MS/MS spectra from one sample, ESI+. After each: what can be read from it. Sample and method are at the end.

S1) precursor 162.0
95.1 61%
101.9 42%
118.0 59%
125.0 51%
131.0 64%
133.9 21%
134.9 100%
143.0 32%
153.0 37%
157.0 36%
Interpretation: Likely inorganic or metal-containing ion. tR 2.0 min.

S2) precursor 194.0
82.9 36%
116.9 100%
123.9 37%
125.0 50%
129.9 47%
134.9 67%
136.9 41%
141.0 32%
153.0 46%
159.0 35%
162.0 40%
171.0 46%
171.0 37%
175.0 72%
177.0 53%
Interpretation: Likely inorganic or metal-containing ion. tR 2.5 min.

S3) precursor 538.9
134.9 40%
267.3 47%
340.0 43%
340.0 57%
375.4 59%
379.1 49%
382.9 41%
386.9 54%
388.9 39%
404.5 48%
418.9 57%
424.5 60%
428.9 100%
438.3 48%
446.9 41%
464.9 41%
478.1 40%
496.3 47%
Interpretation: Likely inorganic or metal-containing ion. tR 1.5 min.

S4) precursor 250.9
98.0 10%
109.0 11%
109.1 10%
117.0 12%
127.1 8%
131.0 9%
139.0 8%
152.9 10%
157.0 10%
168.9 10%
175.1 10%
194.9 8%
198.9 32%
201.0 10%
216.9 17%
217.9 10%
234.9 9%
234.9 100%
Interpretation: Likely inorganic or metal-containing ion. tR 1.6 min.

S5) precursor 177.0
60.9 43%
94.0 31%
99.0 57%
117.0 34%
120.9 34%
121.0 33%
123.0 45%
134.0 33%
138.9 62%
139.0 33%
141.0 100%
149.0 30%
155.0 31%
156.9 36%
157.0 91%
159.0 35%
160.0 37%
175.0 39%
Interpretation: Likely inorganic or metal-containing ion. tR 3.1 min.

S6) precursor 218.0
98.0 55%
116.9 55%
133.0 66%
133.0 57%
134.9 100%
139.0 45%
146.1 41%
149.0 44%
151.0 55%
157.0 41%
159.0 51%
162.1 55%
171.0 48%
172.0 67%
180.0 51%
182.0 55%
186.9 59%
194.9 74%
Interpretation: Likely inorganic or metal-containing ion. tR 2.5 min.

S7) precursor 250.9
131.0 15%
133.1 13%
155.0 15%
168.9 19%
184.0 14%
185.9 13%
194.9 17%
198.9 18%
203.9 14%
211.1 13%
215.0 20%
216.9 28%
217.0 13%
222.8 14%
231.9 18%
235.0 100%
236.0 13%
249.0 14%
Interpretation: Likely inorganic or metal-containing ion. tR 2.9 min.

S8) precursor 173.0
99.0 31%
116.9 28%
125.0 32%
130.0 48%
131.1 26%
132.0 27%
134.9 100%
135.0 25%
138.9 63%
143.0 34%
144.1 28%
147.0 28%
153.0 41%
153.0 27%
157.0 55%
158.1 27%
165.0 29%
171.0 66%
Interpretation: Likely inorganic or metal-containing ion. tR 3.5 min.

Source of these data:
Species named by the depositors: Bryozoan and Tunicates
Acquired on: maXis
Preparation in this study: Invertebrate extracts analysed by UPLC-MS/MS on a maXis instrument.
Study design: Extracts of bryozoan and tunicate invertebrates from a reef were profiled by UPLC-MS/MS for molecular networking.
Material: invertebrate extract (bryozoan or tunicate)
Method: UPLC-MS/MS, maXis
Title: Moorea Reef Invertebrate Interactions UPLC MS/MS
Tags: SILAC, Yeast
Repository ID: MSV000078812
